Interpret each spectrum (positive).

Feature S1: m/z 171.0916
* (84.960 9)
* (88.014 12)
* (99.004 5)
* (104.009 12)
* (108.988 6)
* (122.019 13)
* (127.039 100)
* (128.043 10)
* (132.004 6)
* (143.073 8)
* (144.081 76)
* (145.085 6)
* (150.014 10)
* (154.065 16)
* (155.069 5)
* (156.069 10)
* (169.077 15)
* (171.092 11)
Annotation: Ion formula C11H11N2+; adduct and structure open. A better scan would help confirm this. Some main peaks are unassigned, so the spectrum may be mixed. RT 6.9 min.

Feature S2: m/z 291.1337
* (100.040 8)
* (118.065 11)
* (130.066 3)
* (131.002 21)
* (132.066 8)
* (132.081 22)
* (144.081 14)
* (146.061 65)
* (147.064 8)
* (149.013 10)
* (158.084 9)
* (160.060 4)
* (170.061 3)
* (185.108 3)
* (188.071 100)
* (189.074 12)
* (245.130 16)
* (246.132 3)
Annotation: Likely formula C15H18N2O4 ([M+H]+, ion C15H19N2O4+). Confidence 0.97. RT 7.8 min.
Candidates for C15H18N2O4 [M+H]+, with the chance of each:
CC(CC(=O)O)NC(Cc1c[nH]c2ccccc12)C(=O)O (0.18)
COC(=O)C(C)NC(Cc1c[nH]c2ccccc12)C(=O)O (in silico) (0.09)
something else (0.73)
Assigned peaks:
m/z 100.040 C4H6NO2+
m/z 118.065 C8H8N+
m/z 132.066 C5H10NO3+
m/z 132.081 C9H10N+
m/z 144.081 C10H10N+
m/z 146.061 C9H8NO+
m/z 160.060 C6H10NO4+
m/z 188.071 C11H10NO2+
m/z 245.130 C14H17N2O2+ (CH2O2 lost)

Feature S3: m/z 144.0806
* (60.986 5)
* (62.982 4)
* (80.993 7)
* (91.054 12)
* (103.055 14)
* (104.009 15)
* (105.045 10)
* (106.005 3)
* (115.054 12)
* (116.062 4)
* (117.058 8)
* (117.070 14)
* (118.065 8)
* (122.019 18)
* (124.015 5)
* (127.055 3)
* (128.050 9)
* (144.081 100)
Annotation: Ion formula C10H10N+; adduct and structure open. Confidence 0.93. RT 6.8 min.
Assigned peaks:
m/z 91.054 C7H7+ (C3H3N lost)
m/z 103.055 C8H7+ (C2H3N lost)
m/z 115.054 C9H7+ (CH3N lost)
m/z 116.062 C9H8+•
m/z 117.058 C8H7N+•
m/z 117.070 C9H9+ (HCN lost)
m/z 118.065 C8H8N+ (C2H2 lost)
m/z 127.055 C10H7+ (NH3 lost)
m/z 128.050 C9H6N+ (CH4 lost)
m/z 144.081 C10H10N+ precursor

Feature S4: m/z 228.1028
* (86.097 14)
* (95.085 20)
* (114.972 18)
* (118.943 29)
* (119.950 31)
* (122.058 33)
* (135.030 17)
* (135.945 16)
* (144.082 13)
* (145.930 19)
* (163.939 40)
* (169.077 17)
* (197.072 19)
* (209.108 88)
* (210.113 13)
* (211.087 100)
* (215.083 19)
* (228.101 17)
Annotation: Small ions: 144.082 C10H10N+, 95.085 C7H11+, 86.097 C5H12N+. RT 8.6 min.

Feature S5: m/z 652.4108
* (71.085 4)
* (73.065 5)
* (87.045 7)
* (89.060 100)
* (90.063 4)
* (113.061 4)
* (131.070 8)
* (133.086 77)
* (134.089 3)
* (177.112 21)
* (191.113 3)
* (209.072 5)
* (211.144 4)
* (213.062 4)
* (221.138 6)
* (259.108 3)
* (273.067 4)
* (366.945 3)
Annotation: [M+NH4]+ of C28H58O15; best candidate, uncertain: HO-PEG14-OH, OCCOCCOCCOCCOCCOCCOCCOCCOCCOCCOCCOCCOCCOCCO. Class: Organooxygen compounds. Confidence 0.59. RT 8.5 min.
Candidates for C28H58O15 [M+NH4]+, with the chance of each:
HO-PEG14-OH, OCCOCCOCCOCCOCCOCCOCCOCCOCCOCCOCCOCCOCCOCCO (0.59)
something else (0.41)
Assigned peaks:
m/z 73.065 C4H9O+
m/z 87.045 C4H7O2+
m/z 89.060 C4H9O2+
m/z 131.070 C6H11O3+
m/z 133.086 C6H13O3+
m/z 177.112 C8H17O4+
m/z 221.138 C10H21O5+

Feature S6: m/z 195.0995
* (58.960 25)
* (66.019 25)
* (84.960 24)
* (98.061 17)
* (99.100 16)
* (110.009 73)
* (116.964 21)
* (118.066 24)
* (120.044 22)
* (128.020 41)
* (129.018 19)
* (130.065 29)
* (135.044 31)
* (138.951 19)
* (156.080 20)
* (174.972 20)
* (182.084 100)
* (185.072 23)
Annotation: Unknown. RT 8.8 min.

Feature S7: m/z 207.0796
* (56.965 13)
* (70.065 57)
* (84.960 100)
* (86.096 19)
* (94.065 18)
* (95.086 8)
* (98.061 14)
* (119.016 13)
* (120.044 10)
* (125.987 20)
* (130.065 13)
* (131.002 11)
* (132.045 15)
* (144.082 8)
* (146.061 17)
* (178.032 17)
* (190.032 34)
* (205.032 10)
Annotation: Small ions: 130.065 C9H8N+, 98.061 C5H8NO+, 95.086 C7H11+, 86.096 C5H12N+, 70.065 C4H8N+. Commonly read as 86.096 (leucine or isoleucine immonium), 70.065 (proline immonium), though other structures fit. RT 8.3 min.

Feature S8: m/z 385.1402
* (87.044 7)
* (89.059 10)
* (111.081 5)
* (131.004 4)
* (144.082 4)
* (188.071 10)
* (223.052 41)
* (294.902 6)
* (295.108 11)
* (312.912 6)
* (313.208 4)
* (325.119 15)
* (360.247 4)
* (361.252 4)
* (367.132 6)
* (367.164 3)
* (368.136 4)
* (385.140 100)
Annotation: Neutral losses: H2O to 367.132, C2H4O2 to 325.119. Small ions: 111.081 C7H11O+, 89.059 C4H9O2+, 87.044 C4H7O2+. Commonly read as 89.059 (polyethylene glycol unit), though other structures fit. RT 8.8 min.

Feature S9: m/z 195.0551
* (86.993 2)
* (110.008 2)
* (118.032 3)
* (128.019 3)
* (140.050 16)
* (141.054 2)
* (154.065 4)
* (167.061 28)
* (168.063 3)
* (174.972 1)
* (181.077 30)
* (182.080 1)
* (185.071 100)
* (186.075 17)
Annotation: Ion formula C12H7N2O+; adduct and structure open. This ion alone may not settle the call. Some main peaks are unassigned, so the spectrum may be mixed. RT 7.2 min.

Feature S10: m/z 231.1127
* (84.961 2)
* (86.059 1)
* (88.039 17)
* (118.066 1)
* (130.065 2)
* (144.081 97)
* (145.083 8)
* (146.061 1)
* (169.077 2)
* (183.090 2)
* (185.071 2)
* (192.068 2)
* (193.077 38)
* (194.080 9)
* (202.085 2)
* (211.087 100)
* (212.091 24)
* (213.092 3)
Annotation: Ion formula C13H15N2O2+; adduct and structure open. RT 8.8 min.

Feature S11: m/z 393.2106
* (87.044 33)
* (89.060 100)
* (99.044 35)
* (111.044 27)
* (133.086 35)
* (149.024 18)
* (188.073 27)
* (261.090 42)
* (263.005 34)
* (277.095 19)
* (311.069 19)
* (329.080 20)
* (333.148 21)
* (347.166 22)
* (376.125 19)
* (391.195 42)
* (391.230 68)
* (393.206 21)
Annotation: Small ions: 133.086 C6H13O3+, 99.044 C5H7O2+, 89.060 C4H9O2+, 87.044 C4H7O2+. Commonly read as 133.086 (polyethylene glycol unit), 89.060 (polyethylene glycol unit), though other structures fit. RT 8.9 min.

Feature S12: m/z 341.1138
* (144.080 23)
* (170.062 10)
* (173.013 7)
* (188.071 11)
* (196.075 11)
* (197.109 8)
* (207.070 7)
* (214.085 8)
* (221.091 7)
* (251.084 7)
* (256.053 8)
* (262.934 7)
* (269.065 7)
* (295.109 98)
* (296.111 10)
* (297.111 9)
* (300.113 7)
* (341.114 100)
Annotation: Neutral losses: CH2O2 to 295.109. Small ions: 144.080 C10H10N+. RT 7.0 min.

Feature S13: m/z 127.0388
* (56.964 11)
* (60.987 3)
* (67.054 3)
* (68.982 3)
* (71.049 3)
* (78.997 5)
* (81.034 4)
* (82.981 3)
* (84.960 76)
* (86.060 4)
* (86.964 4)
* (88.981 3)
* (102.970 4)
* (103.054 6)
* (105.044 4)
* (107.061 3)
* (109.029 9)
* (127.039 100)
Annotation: Best ion formula, uncertain: C6H7O3+. RT 6.9 min.

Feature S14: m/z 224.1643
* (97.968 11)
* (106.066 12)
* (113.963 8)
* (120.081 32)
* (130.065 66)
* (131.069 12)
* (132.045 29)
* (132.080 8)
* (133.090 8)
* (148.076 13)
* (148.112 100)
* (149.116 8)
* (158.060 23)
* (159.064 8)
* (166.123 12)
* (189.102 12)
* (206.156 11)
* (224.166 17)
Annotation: Likely formula C13H21NO2 ([M+H]+, ion C13H22NO2+). RT 7.1 min.

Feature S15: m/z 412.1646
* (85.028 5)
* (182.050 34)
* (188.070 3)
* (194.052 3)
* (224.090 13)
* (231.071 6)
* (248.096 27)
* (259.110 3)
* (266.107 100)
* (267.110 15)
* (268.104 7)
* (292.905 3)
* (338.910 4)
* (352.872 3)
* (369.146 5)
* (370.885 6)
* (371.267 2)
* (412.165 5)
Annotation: Neutral losses: C6H10O4 to 266.107. Small ions: 85.028 C4H5O2+. RT 8.9 min.

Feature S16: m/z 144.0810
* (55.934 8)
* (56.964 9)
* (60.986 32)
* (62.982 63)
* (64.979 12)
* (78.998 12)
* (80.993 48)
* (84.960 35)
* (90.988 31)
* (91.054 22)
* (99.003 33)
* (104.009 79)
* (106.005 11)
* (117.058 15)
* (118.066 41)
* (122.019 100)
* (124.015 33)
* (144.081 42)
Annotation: Best ion formula, uncertain: C10H10N+. Possibly formed in the source. Some main peaks are unassigned, so the spectrum may be mixed. RT 8.8 min.

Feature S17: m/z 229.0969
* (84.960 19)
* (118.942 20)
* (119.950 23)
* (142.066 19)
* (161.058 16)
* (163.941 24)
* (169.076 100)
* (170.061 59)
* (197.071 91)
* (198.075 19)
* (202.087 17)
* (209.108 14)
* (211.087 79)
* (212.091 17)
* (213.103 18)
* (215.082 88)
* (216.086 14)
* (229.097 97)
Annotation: Likely formula C13H12N2O2 ([M+H]+, ion C13H13N2O2+). Confidence 0.81. RT 8.4 min.
Assigned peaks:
m/z 142.066 C10H8N+ (C3H5NO2 lost)
m/z 169.076 C11H9N2+ (C2H4O2 lost)
m/z 170.061 C11H8NO+ (C2H5NO lost)
m/z 197.071 C12H9N2O+ (CH4O lost)
m/z 202.087 C12H12NO2+ (HCN lost)
m/z 211.087 C13H11N2O+ (H2O lost)
m/z 215.082 C12H11N2O2+ (CH2 lost)
m/z 229.097 C13H13N2O2+ precursor

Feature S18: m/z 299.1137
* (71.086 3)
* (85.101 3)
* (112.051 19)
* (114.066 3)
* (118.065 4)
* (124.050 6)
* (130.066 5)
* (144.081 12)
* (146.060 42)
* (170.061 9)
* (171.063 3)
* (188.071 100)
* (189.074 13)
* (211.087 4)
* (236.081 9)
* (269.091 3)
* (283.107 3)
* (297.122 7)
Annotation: Likely formula C15H14N4O3 ([M+H]+, ion C15H15N4O3+). Confidence 0.84. RT 7.2 min.
Candidates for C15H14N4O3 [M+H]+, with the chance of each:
O=C(O)C(Cc1c[nH]c2ccccc12)Nc1ccnc(=O)[nH]1 (0.20)
something else (0.80)
Assigned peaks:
m/z 112.051 C4H6N3O+
m/z 118.065 C8H8N+
m/z 124.050 C5H6N3O+
m/z 130.066 C9H8N+
m/z 144.081 C10H10N+
m/z 146.060 C9H8NO+
m/z 170.061 C11H8NO+
m/z 188.071 C11H10NO2+
m/z 211.087 C13H11N2O+ (C2H4N2O2 lost)
m/z 236.081 C14H10N3O+ (CH5NO2 lost)

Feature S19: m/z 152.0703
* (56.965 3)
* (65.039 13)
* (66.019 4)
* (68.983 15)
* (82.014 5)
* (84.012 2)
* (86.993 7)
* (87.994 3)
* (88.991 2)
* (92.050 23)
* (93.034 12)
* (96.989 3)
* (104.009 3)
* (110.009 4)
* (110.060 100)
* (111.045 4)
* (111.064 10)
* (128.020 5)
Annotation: Likely Acetaminophen, CC(=O)Nc1ccc(O)cc1 (C8H9NO2, [M+H]+). A better scan would help confirm this. Confidence 0.86. RT 8.2 min.
Candidates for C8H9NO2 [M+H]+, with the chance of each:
Acetaminophen, CC(=O)Nc1ccc(O)cc1 (0.86)
something else (0.14)
Assigned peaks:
m/z 65.039 C5H5+ (C3H5NO2 lost)
m/z 92.050 C6H6N+ (C2H4O2 lost)
m/z 93.034 C6H5O+ from *c1ccc(O)cc1
m/z 110.060 C6H8NO+ (C2H2O lost)
m/z 111.045 C6H7O2+ (C2H3N lost)

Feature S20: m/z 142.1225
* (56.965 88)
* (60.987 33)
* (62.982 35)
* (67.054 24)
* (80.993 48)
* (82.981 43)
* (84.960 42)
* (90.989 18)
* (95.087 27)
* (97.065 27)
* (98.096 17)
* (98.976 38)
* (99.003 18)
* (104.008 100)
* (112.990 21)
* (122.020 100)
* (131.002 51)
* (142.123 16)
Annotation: Neutral losses: C2H7N to 97.065. Small ions: 97.065 C6H9O+, 67.054 C5H7+. RT 8.6 min.

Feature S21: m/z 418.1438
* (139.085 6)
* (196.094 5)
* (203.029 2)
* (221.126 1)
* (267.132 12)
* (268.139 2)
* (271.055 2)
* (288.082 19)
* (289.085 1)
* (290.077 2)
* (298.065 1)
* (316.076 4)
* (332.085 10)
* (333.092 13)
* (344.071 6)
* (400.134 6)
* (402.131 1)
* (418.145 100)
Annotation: Neutral losses: H2O to 400.134. RT 7.2 min.

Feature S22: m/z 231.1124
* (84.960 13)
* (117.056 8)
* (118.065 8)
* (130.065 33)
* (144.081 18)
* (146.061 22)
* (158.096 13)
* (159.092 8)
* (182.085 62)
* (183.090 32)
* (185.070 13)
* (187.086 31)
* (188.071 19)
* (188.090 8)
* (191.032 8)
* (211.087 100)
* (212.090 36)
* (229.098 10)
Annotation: Likely formula C13H14N2O2 ([M+H]+, ion C13H15N2O2+). Confidence 0.80. RT 6.9 min.
Assigned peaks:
m/z 118.065 C8H8N+
m/z 130.065 C9H8N+
m/z 144.081 C10H10N+ (C3H5NO2 lost)
m/z 146.061 C9H8NO+ (C4H7NO lost)
m/z 158.096 C11H12N+ (C2H3NO2 lost)
m/z 159.092 C10H11N2+ (C3H4O2 lost)
m/z 182.085 C12H10N2+•
m/z 187.086 C11H11N2O+ (C2H4O lost)
m/z 188.071 C11H10NO2+ (C2H5N lost)

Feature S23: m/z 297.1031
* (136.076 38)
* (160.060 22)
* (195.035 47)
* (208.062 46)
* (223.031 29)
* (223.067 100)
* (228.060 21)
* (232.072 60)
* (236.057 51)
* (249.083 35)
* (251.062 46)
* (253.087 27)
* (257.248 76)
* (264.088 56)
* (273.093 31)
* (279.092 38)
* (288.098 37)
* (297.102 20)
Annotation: Neutral losses: C2H6O to 251.062. Small ions: 136.076 C8H10NO+. Commonly read as 136.076 (tyrosine immonium), though other structures fit. RT 7.6 min.

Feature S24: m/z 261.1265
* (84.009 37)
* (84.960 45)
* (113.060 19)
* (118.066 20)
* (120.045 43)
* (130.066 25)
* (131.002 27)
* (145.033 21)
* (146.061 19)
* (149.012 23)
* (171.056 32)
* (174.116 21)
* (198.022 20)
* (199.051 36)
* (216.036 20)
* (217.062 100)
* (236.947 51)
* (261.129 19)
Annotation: Likely calcium adduct ion: CaC13H21N2O+. Confidence 0.51. RT 8.0 min.

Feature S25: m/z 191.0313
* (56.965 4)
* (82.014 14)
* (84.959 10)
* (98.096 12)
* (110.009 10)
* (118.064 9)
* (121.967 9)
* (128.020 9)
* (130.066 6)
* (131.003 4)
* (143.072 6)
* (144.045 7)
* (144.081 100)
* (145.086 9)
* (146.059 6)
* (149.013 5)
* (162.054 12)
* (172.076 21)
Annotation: Not annotated. RT 6.9 min.

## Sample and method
Species: Pseudomonas fluorescens
Acquired on: maXis
Preparation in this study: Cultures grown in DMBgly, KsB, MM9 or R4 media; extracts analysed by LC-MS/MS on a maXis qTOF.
Medium: DMBgly
Strain: Pf0-1 LK194 Gac+
Project: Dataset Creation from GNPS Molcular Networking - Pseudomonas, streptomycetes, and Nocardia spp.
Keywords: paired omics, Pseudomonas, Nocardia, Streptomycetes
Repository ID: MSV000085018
